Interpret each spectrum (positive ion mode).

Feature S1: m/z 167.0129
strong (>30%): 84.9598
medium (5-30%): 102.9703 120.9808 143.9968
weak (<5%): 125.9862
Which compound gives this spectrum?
Reads as inorganic or metal-containing ion. RT = 0.5 min

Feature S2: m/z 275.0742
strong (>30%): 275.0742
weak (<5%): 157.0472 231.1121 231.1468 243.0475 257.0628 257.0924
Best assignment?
Precursor loses H2O to 257.0628, CH4O to 243.0475. Formula candidates: C9H16NaO8+ (score 0.58, explains 65%). If right, neutral C9H16O8, [M+Na]+. If C9H16NaO8+: fragments: 257.0628 C9H14NaO7+, 243.0475 C8H12NaO7+, 157.0472 C5H10NaO4+. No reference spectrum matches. RT = 0.7 min

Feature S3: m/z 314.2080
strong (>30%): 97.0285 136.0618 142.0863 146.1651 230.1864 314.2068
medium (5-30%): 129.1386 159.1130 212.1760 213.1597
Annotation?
Small ions: 159.1130 C7H15N2O2+, 146.1651 C7H20N3+, 142.0863 C7H12NO2+, 136.0618 C5H6N5+, 129.1386 C7H17N2+, 97.0285 C5H5O2+. Possible markers: 136.0618 (protonated adenine). No confident formula. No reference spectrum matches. RT = 0.7 min

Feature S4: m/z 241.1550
strong (>30%): 241.1546 [C12H21N2O3+ (precursor)]
weak (<5%): 84.0807 [C5H10N+ (loss of C7H11NO3)] 90.0548 [C3H8NO2+ (loss of C9H13NO)] 112.0869 128.1069 [C7H14NO+ (loss of C5H7NO2)] 142.9387 181.0273 196.0966 [C10H14NO3+ (loss of C2H7N)] 209.0922 223.1077
What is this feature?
Best ion formula, uncertain: C12H21N2O3+. RT = 0.7 min

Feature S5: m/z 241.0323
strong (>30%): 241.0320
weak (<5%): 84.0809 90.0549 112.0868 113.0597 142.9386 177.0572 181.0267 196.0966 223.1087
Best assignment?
Small ions: 113.0597 C6H9O2+, 90.0549 C3H8NO2+. No confident formula. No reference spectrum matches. RT = 0.7 min

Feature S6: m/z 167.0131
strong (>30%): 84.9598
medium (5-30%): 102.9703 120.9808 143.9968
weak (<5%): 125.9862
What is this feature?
Reads as inorganic or metal-containing ion. RT = 0.8 min

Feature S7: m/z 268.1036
strong (>30%): 197.0443 [C9H9O5+ (loss of H9NO3)] 201.0391 [C8H9O6+ (loss of CH9NO2)]
medium (5-30%): 127.0389 [C6H7O3+ (loss of C3H11NO5)] 136.0615 137.0235 [C7H5O3+ (loss of C2H13NO5)] 155.0338 [C7H7O4+ (loss of C2H11NO4)] 169.0495 [C8H9O4+ (loss of CH9NO4)] 183.0288 [C8H7O5+ (loss of CH11NO3)] 187.0609 [C8H11O5+ (loss of CH7NO3)] 215.0551 [C9H11O6+ (loss of 2 H2O + NH3)]
Annotation?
Likely formula C9H14O8 ([M+NH4]+, ion C9H18NO8+). RT = 0.8 min

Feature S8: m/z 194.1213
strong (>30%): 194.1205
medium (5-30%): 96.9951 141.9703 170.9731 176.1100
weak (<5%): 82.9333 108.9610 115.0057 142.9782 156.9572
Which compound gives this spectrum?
Precursor loses H2O to 176.1100. No confident formula. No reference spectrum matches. RT = 0.8 min

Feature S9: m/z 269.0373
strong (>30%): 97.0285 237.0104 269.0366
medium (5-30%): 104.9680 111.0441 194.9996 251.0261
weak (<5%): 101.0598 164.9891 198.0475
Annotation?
Precursor loses H2O to 251.0261, CH4O to 237.0104. Formula candidates: C16H10ClO2+ (score 0.08, explains 64%). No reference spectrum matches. RT = 0.8 min

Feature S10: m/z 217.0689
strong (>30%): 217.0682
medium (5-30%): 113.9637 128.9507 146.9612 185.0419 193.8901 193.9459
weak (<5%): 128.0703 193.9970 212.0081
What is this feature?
Precursor loses CH4O to 185.0419. No confident formula. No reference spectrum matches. RT = 0.8 min

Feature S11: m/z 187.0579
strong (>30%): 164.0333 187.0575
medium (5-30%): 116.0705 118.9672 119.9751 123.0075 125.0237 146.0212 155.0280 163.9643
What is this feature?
Best ion formula, uncertain: C6H12NaO5+. A better scan would help confirm this. RT = 0.8 min

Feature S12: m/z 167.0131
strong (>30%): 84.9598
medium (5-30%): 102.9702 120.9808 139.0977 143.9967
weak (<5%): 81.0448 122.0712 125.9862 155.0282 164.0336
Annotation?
Reads as inorganic or metal-containing ion. RT = 0.8 min

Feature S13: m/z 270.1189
strong (>30%): 127.0389 [C6H7O3+ (loss of C3H13NO5)]
medium (5-30%): 95.0127 [C5H3O2+ (loss of C4H17NO6)] 97.0284 [C5H5O2+ (loss of C4H15NO6)] 103.0389 [C4H7O3+ (loss of C5H13NO5)] 115.0390 [C5H7O3+ (loss of C4H13NO5)] 139.0389 [C7H7O3+ (loss of C2H13NO5)] 185.0444 [C8H9O5+ (loss of CH11NO3)] 199.0600 [C9H11O5+ (loss of H9NO3)] 235.0813 [C9H15O7+ (loss of H2O + NH3)]
weak (<5%): 167.0338 [C8H7O4+ (loss of CH13NO4)]
Which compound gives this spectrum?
Best ion formula, uncertain: C9H20NO8+. RT = 0.9 min

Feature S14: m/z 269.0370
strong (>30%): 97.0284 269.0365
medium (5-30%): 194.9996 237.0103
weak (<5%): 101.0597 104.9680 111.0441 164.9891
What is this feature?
Precursor loses CH4O to 237.0103. Formula candidates: C16H10ClO2+ (score 0.19, explains 74%). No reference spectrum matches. RT = 0.9 min

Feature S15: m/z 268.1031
strong (>30%): 127.0390 [C6H7O3+ (loss of C3H11NO5)] 136.0618 145.0495 [C6H9O4+ (loss of C3H9NO4)] 205.0707 [C8H13O6+ (loss of CH5NO2)]
medium (5-30%): 85.0285 [C4H5O2+ (loss of C5H13NO6)] 97.0285 [C5H5O2+ (loss of C4H13NO6)] 169.0496 [C8H9O4+ (loss of CH9NO4)] 187.0601 [C8H11O5+ (loss of CH7NO3)] 197.0443 [C9H9O5+ (loss of H9NO3)] 268.1032 [C9H18NO8+ (precursor)]
Best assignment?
Likely formula C9H14O8 ([M+NH4]+, ion C9H18NO8+). A better scan would help confirm this. RT = 0.9 min

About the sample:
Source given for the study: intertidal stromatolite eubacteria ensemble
MS platform: Q Exactive
Preparation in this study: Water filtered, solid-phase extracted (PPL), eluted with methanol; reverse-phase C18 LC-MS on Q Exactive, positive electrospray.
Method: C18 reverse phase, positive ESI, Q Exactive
Setting: stromatolite barrage pool
Site: S10
Material: pool water (dissolved organic matter)
Dataset: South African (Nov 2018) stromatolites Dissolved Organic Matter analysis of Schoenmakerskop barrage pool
